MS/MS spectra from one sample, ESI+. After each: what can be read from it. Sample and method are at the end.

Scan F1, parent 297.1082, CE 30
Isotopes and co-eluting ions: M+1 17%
- above 50% of base peak: 182.0811 [C9H12NO3+ (C4H5NO3 lost)]; 165.0548 [C9H9O3+ (C4H8N2O3 lost)]; 136.0758 [C8H10NO+ (C5H7NO5 lost)]; 88.0393 [C3H6NO2+]
- 15-50%: 297.1085 [C13H17N2O6+ precursor]; 283.0317; 262.0704 [C13H12NO5+ (H2O + NH3 lost)]; 251.1023 [C12H15N2O4+ (CH2O2 lost)]; 237.0880 [C11H13N2O4+ (C2H4O2 lost)]; 216.0656 [C12H10NO3+ (CH7NO3 lost)]; 146.0599 [C9H8NO+ (C4H9NO5 lost)]; 85.0399 [C3H5N2O+]
- below 15%: 279.2322; 279.0952; 233.0903; 206.0794; 172.1213; 152.0564 [C4H10NO5+ (C9H7NO lost)]; 147.0439 [C9H7O2+ (C4H10N2O4 lost)]; 123.0437 [C7H7O2+ (C6H10N2O4 lost)]; 119.0496 [C8H7O+ (C5H10N2O5 lost)]; 107.0492 [C7H7O+ (C6H10N2O5 lost)]; 94.1184; 89.0593 [C4H9O2+]; 81.0700 [C6H9+]; 57.0707 [C4H9+]
Call: Tentatively Aspartyltyrosine, NC(CC(=O)O)C(=O)NC(Cc1ccc(O)cc1)C(=O)O or a related isomer (C13H16N2O6, [M+H]+). Confidence 0.63. Retention time: 142 s.
Structure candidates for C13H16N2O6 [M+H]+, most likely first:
- Aspartyltyrosine, NC(CC(=O)O)C(=O)NC(Cc1ccc(O)cc1)C(=O)O 63%
- NC(CC(=O)NC(Cc1ccc(O)cc1)C(=O)O)C(=O)O 4%
- not listed 33%

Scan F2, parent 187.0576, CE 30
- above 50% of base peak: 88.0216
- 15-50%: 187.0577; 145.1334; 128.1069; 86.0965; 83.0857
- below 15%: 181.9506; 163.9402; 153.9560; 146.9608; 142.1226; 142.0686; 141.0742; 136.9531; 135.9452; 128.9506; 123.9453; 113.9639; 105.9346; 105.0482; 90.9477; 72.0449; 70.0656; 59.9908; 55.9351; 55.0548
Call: Fragments with one fitting formula: 55.0548 C4H7+. The spectrum may be mixed. Retention time: 112 s.

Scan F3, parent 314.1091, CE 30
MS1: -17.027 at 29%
- above 50% of base peak: 168.0517 [C5H6N5O2+ (C6H10O4 lost)]
- below 15%: 314.1104 [C11H16N5O6+ precursor]; 140.0568
Call: Ion formula probably C11H16N5O6+. Confidence 0.76. Retention time: 156 s.

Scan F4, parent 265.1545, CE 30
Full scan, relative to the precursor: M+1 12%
- above 50% of base peak: 166.0865 [C9H12NO2+ (C5H9NO lost)]; 120.0807 [C8H10N+ (C6H11NO3 lost)]
- 15-50%: 247.1363; 238.0161; 176.0159; 100.0757 [C5H10NO+ (C9H11NO2 lost)]
- below 15%: 145.0550; 67.9038; 55.9832
Call: Tentatively 2-(5-aminopentanoylamino)-3-phenylpropanoic acid, NCCCCC(=O)NC(Cc1ccccc1)C(=O)O or a related isomer (C14H20N2O3, [M+H]+). Confidence 0.51. Retention time: 154 s.
Structure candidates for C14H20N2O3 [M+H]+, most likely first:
- 2-(5-aminopentanoylamino)-3-phenylpropanoic acid, NCCCCC(=O)NC(Cc1ccccc1)C(=O)O 24%
- 2-(4-aminopentanoylamino)-3-phenylpropanoic acid, CC(N)CCC(=O)NC(Cc1ccccc1)C(=O)O 11%
- 2-[(4-amino-2-methylbutanoyl)amino]-3-phenylpropanoic acid, CC(CCN)C(=O)NC(Cc1ccccc1)C(=O)O 4%
- not listed 61%

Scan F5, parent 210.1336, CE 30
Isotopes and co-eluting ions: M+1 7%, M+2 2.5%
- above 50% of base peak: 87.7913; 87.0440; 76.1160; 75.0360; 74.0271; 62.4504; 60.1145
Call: Ion formula probably C8H20NO5+. This scan alone may not settle the call. Some main peaks are unassigned, so the spectrum may be mixed. Retention time: 107 s.

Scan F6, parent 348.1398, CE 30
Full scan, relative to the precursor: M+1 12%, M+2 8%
- above 50% of base peak: 231.0612 [C8H11N2O6+ (C5H11NO2 lost)]; 185.0559 [C7H9N2O4+ (C6H13NO4 lost)]; 118.0862 [C5H12NO2+]; 72.0812 [C4H10N+]
- 15-50%: 348.1389 [C13H22N3O8+ precursor]; 203.0660 [C7H11N2O5+ (C6H11NO3 lost)]; 88.0393 [C3H6NO2+]
- below 15%: 284.1252 [C12H18N3O5+ (CH2O2 + H2O lost)]; 281.2564; 233.1147; 218.0848; 207.0694; 198.0755 [C9H12NO4+ (C4H10N2O4 lost)]; 187.1091; 169.9298; 154.0733; 70.0294 [C3H4NO+]; 57.9225
Call: Tentatively Asp-Asp-Val, CC(C)C(NC(=O)C(CC(=O)O)NC(=O)C(N)CC(=O)O)C(=O)O or a related isomer (C13H21N3O8, [M+H]+). Confidence 0.53. Retention time: 116 s.
Structure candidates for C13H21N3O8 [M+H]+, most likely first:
- Asp-Asp-Val, CC(C)C(NC(=O)C(CC(=O)O)NC(=O)C(N)CC(=O)O)C(=O)O 53%
- not listed 47%

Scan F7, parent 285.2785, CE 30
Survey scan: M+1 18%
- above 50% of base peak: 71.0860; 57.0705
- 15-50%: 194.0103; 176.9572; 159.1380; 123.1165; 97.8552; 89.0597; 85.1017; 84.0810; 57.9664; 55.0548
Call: Fragments with one fitting formula: 159.1380 C9H19O2+, 89.0597 C4H9O2+, 85.1017 C6H13+, 84.0810 C5H10N+, 71.0860 C5H11+, 57.0705 C4H9+, 55.0548 C4H7+. Commonly read as 89.0597 (polyethylene glycol unit), 84.0810 (lysine or pipecolate immonium), though other structures fit. Retention time: 158 s.

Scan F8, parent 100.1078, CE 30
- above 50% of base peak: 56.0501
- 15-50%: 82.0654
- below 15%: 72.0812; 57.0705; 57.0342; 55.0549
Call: No confident match or formula. The spectrum may be mixed. Retention time: 145 s.

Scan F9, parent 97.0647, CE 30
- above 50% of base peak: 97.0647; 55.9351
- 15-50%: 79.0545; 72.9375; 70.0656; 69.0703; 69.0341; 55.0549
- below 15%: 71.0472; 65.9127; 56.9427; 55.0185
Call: Losses from the precursor: H2O to 79.0545, C2H4 to 69.0341, C2H2O to 55.0549. Fragments with one fitting formula: 79.0545 C6H7+, 69.0703 C5H9+, 69.0341 C4H5O+, 55.0549 C4H7+, 55.0185 C3H3O+. The spectrum may be mixed. Retention time: 113 s.

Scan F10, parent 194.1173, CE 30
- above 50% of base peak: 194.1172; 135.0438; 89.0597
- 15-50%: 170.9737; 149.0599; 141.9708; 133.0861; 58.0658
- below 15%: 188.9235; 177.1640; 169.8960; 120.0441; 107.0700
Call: Losses from the precursor: C2H7N to 149.0599, C3H9N to 135.0438. Fragments with one fitting formula: 89.0597 C4H9O2+, 58.0658 C3H8N+. Commonly read as 89.0597 (polyethylene glycol unit), though other structures fit. Retention time: 153 s.

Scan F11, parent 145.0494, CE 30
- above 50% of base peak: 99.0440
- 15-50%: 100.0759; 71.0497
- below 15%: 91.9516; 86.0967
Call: Losses from the precursor: CH2O2 to 99.0440, C2H2O3 to 71.0497. Fragments with one fitting formula: 99.0440 C5H7O2+, 71.0497 C4H7O+. The spectrum may be mixed. Retention time: 152 s.

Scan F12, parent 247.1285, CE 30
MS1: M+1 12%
- above 50% of base peak: 118.0863 [C5H12NO2+ (C5H7NO3 lost)]; 72.0813 [C4H10N+ (C6H9NO5 lost)]
- 15-50%: 247.1281 [C10H19N2O5+ precursor]; 230.1026 [C10H16NO5+ (NH3 lost)]; 184.0966 [C9H14NO3+ (CH5NO2 lost)]; 132.1019 [C6H14NO2+ (C4H5NO3 lost)]; 130.0497 [C5H8NO3+ (C5H11NO2 lost)]; 88.0395 [C3H6NO2+ (C7H13NO3 lost)]; 86.0967 [C5H12N+ (C5H7NO5 lost)]; 84.0445 [C4H6NO+ (C6H13NO4 lost)]
- below 15%: 229.1182 [C10H17N2O4+ (H2O lost)]; 212.0921 [C10H14NO4+ (H2O + NH3 lost)]; 201.1234 [C9H17N2O3+ (CH2O2 lost)]; 187.1069 [C8H15N2O3+ (C2H4O2 lost)]; 166.0863 [C9H12NO2+ (CH7NO3 lost)]; 156.1023 [C8H14NO2+ (C2H5NO3 lost)]; 141.1025 [C7H13N2O+ (C3H6O4 lost)]; 116.0713; 104.0532; 70.0659
Call: Tentatively gamma-glutamylvaline, CC(C)C(NC(=O)CCC(N)C(=O)O)C(=O)O (C10H18N2O5, [M+H]+). Confidence 0.68. Retention time: 142 s.
Structure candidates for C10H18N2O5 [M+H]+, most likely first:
- gamma-glutamylvaline, CC(C)C(NC(=O)CCC(N)C(=O)O)C(=O)O 68%
- 2-amino-5-[[(1S)-1-carboxybutyl]amino]-5-oxopentanoic acid, CCCC(NC(=O)CCC(N)C(=O)O)C(=O)O 4%
- not listed 28%

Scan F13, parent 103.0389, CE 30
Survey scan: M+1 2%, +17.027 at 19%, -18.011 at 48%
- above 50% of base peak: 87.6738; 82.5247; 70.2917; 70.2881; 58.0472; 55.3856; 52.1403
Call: Ion formula probably C4H7O3+. This scan alone may not settle the call. Some main peaks are unassigned, so the spectrum may be mixed. Retention time: 137 s.

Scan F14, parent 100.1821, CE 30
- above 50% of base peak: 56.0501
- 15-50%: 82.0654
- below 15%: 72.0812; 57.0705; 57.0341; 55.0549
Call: No annotation. The spectrum may be mixed. Retention time: 157 s.

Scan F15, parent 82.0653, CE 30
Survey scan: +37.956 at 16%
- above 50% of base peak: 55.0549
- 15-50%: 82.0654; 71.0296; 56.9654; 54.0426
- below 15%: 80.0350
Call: Losses from the precursor: HCN to 55.0549. Fragments with one fitting formula: 55.0549 C4H7+. Retention time: 149 s.

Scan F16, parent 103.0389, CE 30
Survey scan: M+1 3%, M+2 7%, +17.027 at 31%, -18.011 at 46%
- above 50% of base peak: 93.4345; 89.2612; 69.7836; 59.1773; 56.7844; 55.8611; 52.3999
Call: Ion formula probably C4H7O3+. This scan alone may not settle the call. Some main peaks are unassigned, so the spectrum may be mixed. Retention time: 111 s.

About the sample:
Instrument: Thermo Scientific Q Exactive Plus
